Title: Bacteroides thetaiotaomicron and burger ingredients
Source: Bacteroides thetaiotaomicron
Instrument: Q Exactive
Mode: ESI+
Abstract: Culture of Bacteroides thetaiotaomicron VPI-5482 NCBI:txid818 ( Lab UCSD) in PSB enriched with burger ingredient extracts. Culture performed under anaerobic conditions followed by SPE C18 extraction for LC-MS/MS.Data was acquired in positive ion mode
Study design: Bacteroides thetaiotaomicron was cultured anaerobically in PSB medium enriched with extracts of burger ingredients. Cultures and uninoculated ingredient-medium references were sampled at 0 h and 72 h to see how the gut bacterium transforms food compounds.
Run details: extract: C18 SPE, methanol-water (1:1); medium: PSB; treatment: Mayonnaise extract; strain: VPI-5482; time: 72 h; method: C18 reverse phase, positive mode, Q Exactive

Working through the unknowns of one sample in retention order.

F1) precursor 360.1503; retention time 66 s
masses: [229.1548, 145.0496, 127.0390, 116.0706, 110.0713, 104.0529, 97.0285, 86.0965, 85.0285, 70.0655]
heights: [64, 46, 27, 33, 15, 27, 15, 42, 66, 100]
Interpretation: Tentative composition C12H26NO11+.
Fragment ions: 145.0496: C6H9O4+; 127.0390: C6H7O3+; 97.0285: C5H5O2+; 85.0285: C4H5O2+

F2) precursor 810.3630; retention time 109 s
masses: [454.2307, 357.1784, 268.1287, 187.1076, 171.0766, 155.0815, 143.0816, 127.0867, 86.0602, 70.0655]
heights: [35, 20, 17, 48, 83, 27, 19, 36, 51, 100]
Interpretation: Likely formula C34H51N9O14 ([M+H]+, ion C34H52N9O14+). Likely class: Polypeptides.
Fragment ions: 268.1287: C12H18N3O4+; 187.1076: C8H15N2O3+; 171.0766: C7H11N2O3+; 155.0815: C7H11N2O2+; 143.0816: C6H11N2O2+; 127.0867: C6H11N2O+; 86.0602: C4H8NO+; 70.0655: C4H8N+

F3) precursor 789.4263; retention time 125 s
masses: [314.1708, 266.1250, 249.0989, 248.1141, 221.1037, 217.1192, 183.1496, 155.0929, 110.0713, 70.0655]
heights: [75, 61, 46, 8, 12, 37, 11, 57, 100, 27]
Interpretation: Tentative composition C36H57N10O10+.
Fragment ions: 314.1708: C14H24N3O5+; 266.1250: C11H16N5O3+; 249.0989: C11H13N4O3+; 248.1141: C11H14N5O2+; 221.1037: C10H13N4O2+; 183.1496: C10H19N2O+; 155.0929: C6H11N4O+; 110.0713: C5H8N3+; 70.0655: C4H8N+
Structure candidates for C36H56N10O10 [M+H]+, most likely first: CC(C)CC(NC(=O)C1CCCN1C(=O)C(CCC(N)=O)NC(=O)C(N)Cc1cnc[nH]1)C(=O)N1CCCC1C(=O)N1CCCC1C(=O)NC(C(=O)O)C(C)O (in silico) 8%; CCC(C)C(NC(=O)C1CCCN1C(=O)C(CCC(N)=O)NC(=O)C(N)Cc1cnc[nH]1)C(=O)N1CCCC1C(=O)N1CCCC1C(=O)NC(C(=O)O)C(C)O (in silico) 3%; none of these 89%
